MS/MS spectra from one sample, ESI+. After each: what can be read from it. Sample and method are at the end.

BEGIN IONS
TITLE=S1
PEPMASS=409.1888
49.9711 9
99.0554 9 C4H7N2O+
144.0783 15
146.0594 59 C9H8NO+
147.0642 10
149.0972 9
155.1154 8
163.0371 9
175.1211 8 C11H15N2+
188.0691 100 C11H10NO2+
189.0717 15
199.9408 9
205.0971 20 C11H13N2O2+
214.0898 11
244.1162 9
245.1226 8 C9H17N4O4+
259.8266 8
276.9732 8
281.1447 8
316.1637 8 C17H22N3O3+ (loss of C5H3NO)
321.2064 25 C20H25N4+ (loss of C2O4)
335.1626 8
338.1971 10
339.2737 9
359.2488 9
391.1370 8
397.7256 8
407.2484 8
END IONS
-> Best ion formula, uncertain: C22H25N4O4+. A better scan would help confirm this. Eluted at 68 s.

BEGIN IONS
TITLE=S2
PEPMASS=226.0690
107.0485 6 C7H7O+
108.0216 12
110.0735 6
117.0700 6 C9H9+
117.9797 6
123.0435 6 C7H7O2+
128.0574 6
128.9654 7
134.0975 11
135.0354 6
136.0188 5
136.1139 5
137.0162 5
138.9672 5
139.0891 5
144.1009 7
151.0388 100 C8H7O3+ (loss of C2H5NO2)
152.0453 8
153.0526 5
157.0757 5
158.0653 5
158.8209 5
162.1144 5
166.0841 5
178.0784 5
203.0528 5
207.1118 5
207.9768 6
END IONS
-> Best ion formula, uncertain: C10H12NO5+. This spectrum alone may not be enough to confirm it. Eluted at 81 s.

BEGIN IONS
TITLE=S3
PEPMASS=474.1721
91.0381 13 C3H7O3+
95.0587 15
115.0404 12 C8H5N+•
161.0760 13
164.0844 12
173.1538 12
177.1206 12
195.0098 100
195.0695 20
195.1106 13 C8H13N5O+•
196.0126 18
196.0335 14 C7H6N3O4+
197.0079 34 C8H5O6+
209.1309 13
231.0510 12 C10H7N4O3+
244.1227 22
250.0769 15 C6H12N5O6+
262.0872 12
284.1223 12
302.1234 16
308.1635 14 C18H20N4O+•
310.0997 12 C11H14N6O5+•
322.1151 14
327.1188 40
328.1284 12
345.1316 57
393.2469 12
448.1981 12
END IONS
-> Best ion formula, uncertain: C20H24N7O7+. Eluted at 92 s.
Chance of each structure for C20H23N7O7 [M+H]+: Folinic acid, Nc1nc(=O)c2c([nH]1)NCC(CNc1ccc(C(=O)NC(CCC(=O)O)C(=O)O)cc1)N2C=O (0.36); 10-Formyltetrahydrofolate, Nc1nc2c(c(=O)[nH]1)NC(CN(C=O)c1ccc(C(=O)NC(CCC(=O)O)C(=O)O)cc1)CN2 (0.14); CN1C(=O)c2nc(N)nc(=O)n2CC1CNc1ccc(C(=O)NC(CCC(=O)O)C(=O)O)cc1 (0.04); N=c1nc(O)c2c([nH]1)N=CC(CNc1ccc(C(=O)NC(CCC(=O)O)C(=O)O)cc1)N2CO (0.04); other (0.42)

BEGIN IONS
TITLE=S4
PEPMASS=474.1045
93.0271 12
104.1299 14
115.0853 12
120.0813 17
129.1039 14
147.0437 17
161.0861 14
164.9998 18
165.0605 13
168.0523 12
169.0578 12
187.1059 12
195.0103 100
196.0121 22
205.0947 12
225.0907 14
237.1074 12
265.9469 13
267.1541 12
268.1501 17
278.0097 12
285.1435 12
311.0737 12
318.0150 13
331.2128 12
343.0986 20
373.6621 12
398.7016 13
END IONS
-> Fragments with one fitting formula: 120.0813 C8H10N+, 115.0853 C5H11N2O+. Eluted at 131 s.

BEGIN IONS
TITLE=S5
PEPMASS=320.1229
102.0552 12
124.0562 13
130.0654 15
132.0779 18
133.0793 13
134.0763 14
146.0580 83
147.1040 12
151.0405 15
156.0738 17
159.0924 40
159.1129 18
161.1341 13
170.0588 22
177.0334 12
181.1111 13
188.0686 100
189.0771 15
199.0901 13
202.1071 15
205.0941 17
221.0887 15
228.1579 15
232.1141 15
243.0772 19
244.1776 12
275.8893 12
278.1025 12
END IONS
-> Likely formula C15H17N3O5 ([M+H]+, ion C15H18N3O5+). Eluted at 140 s.

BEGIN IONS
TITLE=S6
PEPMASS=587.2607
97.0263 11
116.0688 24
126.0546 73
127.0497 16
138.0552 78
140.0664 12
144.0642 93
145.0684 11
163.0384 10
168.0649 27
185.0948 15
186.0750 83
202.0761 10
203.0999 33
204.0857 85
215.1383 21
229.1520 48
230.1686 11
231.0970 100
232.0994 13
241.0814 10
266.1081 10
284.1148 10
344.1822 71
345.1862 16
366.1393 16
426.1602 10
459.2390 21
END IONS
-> Fragments with one fitting formula: 144.0642 C6H10NO3+, 138.0552 C7H8NO2+. Eluted at 157 s.

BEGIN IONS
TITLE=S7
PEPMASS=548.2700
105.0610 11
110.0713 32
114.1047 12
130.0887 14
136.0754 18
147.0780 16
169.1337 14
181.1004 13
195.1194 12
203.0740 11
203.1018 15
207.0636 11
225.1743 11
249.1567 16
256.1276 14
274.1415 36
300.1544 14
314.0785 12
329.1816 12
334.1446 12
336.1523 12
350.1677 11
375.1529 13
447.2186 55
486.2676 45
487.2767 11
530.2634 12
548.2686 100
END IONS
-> Fragments with one fitting formula: 169.1337 C9H17N2O+, 136.0754 C8H10NO+. Eluted at 180 s.

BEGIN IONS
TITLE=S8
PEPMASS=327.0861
110.0689 25
120.0800 11 C8H10N+
121.0817 15
132.0830 12
133.0895 14
134.0452 21
147.0630 9
148.1114 31
152.1051 15 C7H12N4+•
159.1142 9
165.0253 10
171.1494 36
173.1328 9
175.1193 27
182.0466 100 C5H12NO4S+
183.0540 11
191.0820 38
202.0910 10
208.0255 71
209.0290 10
210.0240 20 C6H4N5O4+
210.0720 10
229.1557 13
231.1716 12
249.1630 13
272.1251 12
309.1833 14
322.1232 9
END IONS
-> Tentatively CSc1nc(NC(=O)NC(C(=O)O)C(C)O)c2[nH]cnc2n1 (C11H14N6O4S, [M+H]+). Eluted at 192 s.
Chance of each structure for C11H14N6O4S [M+H]+: CSc1nc(NC(=O)NC(C(=O)O)C(C)O)c2[nH]cnc2n1 (0.68); other (0.32)

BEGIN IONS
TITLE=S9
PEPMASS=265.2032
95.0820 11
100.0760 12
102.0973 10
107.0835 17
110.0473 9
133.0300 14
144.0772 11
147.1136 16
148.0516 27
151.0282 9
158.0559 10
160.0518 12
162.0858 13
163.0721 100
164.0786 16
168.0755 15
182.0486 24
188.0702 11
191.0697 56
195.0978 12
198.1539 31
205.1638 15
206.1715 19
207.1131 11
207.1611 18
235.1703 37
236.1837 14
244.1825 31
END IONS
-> Fragments with one fitting formula: 100.0760 C5H10NO+. Eluted at 237 s.

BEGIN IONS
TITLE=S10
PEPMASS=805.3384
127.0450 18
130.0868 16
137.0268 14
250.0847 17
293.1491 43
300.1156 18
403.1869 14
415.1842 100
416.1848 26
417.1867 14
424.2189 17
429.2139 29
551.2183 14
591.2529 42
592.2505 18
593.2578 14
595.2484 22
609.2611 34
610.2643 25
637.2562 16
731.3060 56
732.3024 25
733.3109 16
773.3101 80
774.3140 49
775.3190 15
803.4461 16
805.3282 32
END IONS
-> Mass differences fit CH4O to 773.3101. Eluted at 240 s.

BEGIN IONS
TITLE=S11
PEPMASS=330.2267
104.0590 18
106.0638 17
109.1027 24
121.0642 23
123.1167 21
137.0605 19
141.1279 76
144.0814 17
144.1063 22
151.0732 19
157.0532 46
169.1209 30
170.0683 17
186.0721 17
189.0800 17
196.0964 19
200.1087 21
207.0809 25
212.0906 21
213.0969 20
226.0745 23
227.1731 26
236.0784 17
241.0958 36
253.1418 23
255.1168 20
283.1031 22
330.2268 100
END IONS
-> Best ion formula, uncertain: C17H32NO5+. A better scan would help confirm this. Much of the strong signal is not assigned to this ion. Eluted at 268 s.

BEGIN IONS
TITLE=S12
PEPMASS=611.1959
153.0172 21 C7H5O4+
177.0539 12 C10H9O3+
195.0285 7 C9H7O5+
219.0292 4 C11H7O5+
263.0545 7 C13H11O6+
303.0860 100 C16H15O6+
304.0892 17
END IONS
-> [M+H]+ of C28H34O15; a weak lead is Hesperidin, COc1ccc(C2CC(=O)c3c(O)cc(OC4OC(COC5OC(C)C(O)C(O)C5O)C(O)C(O)C4O)cc3O2)cc1O or something close to it. Likely class: Flavonoids. Eluted at 269 s.
Chance of each structure for C28H34O15 [M+H]+: Hesperidin, COc1ccc(C2CC(=O)c3c(O)cc(OC4OC(COC5OC(C)C(O)C(O)C5O)C(O)C(O)C4O)cc3O2)cc1O (0.52); Neohesperidin, COc1ccc(C2CC(=O)c3c(O)cc(OC4OC(CO)C(O)C(O)C4OC4OC(C)C(O)C(O)C4O)cc3O2)cc1O (0.15); other (0.33)

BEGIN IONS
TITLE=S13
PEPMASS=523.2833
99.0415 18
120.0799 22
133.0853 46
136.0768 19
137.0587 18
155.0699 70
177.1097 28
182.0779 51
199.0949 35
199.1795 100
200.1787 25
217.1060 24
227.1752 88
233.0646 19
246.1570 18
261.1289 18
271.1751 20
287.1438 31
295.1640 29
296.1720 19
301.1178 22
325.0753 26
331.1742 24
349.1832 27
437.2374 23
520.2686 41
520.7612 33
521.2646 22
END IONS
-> Mass differences fit C12H20O10 to 199.1795. Fragments with one fitting formula: 155.0699 C8H11O3+, 120.0799 C8H10N+. Eluted at 272 s.

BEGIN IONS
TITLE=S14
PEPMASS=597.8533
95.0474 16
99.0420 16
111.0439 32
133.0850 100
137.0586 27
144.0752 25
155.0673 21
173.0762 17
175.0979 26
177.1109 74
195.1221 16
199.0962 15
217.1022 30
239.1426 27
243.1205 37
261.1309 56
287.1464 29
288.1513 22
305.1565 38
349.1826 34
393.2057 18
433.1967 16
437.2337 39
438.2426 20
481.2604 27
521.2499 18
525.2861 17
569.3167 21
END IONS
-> Fragments with one fitting formula: 144.0752 C5H10N3O2+, 111.0439 C6H7O2+. Eluted at 286 s.

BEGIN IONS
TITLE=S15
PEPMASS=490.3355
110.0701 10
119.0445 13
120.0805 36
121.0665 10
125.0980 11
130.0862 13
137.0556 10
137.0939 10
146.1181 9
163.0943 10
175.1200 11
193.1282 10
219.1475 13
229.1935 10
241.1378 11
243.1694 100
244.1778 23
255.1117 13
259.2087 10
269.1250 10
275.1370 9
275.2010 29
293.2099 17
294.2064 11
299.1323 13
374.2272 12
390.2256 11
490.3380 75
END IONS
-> Fragments with one fitting formula: 130.0862 C6H12NO2+, 120.0805 C8H10N+, 110.0701 C5H8N3+. Eluted at 318 s.

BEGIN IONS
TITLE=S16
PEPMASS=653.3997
126.0548 40 C6H8NO2+
133.0845 8
138.0547 58 C7H8NO2+
139.0584 31
144.0621 36
168.0660 46
169.0691 16
173.0926 9
180.1049 8
186.0754 38 C8H12NO4+
187.1486 9
188.0845 8
204.0848 100 C8H14NO5+
205.0918 25
206.0866 9
239.1003 9 C11H15N2O4+
250.1370 9
271.0677 9
329.1541 8
343.1519 9 C20H23O5+
412.2885 9 C19H42NO8+
427.1161 9
439.1507 8
525.2970 10
531.1794 8
583.2643 8
593.3000 8
636.3929 8
END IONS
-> Best ion formula, uncertain: C34H57N2O10+. Eluted at 337 s.
Chance of each structure for C34H56N2O10 [M+H]+: CC(=O)NC1C(OC2CCC3(C)C(CCC4C3CC(O)C3(C)C(C(C)CCC(=O)NCC(=O)O)CCC43)C2)OC(CO)C(O)C1O (0.20); CC(=O)NC1C(OC2CCC3(C)C(C2)CC(O)C2C3CCC3(C)C(C(C)CCC(=O)NCC(=O)O)CCC23)OC(CO)C(O)C1O (0.20); CC(=O)NC1C(OC2CC3CC(O)CCC3(C)C3CCC4(C)C(C(C)CCC(=O)NCC(=O)O)CCC4C23)OC(CO)C(O)C1O (0.12); other (0.48)

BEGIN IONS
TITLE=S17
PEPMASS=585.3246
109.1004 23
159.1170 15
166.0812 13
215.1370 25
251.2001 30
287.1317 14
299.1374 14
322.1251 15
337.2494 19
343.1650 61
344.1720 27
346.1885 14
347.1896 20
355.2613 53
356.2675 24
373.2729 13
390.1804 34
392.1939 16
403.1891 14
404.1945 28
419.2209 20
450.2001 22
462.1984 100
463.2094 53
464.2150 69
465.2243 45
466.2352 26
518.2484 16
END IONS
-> Best ion formula, uncertain: C30H49O11+. A better scan would help confirm this. Much of the strong signal is not assigned to this ion. Eluted at 361 s.

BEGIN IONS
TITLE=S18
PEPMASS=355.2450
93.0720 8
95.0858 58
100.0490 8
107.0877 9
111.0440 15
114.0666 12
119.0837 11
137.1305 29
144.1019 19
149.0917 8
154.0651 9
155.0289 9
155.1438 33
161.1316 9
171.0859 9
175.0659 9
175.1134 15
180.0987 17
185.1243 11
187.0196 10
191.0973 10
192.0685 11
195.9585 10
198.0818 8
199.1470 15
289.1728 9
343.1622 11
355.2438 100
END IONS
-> Fragments with one fitting formula: 171.0859 C6H11N4O2+, 161.1316 C12H17+, 144.1019 C7H14NO2+, 111.0440 C6H7O2+, 100.0490 C3H6N3O+, 95.0858 C7H11+. Eluted at 370 s.

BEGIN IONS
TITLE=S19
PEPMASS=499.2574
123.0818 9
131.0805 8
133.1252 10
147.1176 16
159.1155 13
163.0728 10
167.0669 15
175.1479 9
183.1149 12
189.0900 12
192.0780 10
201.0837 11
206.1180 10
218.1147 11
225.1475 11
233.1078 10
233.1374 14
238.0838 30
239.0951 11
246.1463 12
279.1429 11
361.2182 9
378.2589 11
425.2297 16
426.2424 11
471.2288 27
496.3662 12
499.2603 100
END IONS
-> Fragments with one fitting formula: 159.1155 C12H15+, 131.0805 C5H11N2O2+. Eluted at 411 s.

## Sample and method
Organisms in the study include: Homo sapiens, Rattus norvegicus
MS platform: maXis
Preparation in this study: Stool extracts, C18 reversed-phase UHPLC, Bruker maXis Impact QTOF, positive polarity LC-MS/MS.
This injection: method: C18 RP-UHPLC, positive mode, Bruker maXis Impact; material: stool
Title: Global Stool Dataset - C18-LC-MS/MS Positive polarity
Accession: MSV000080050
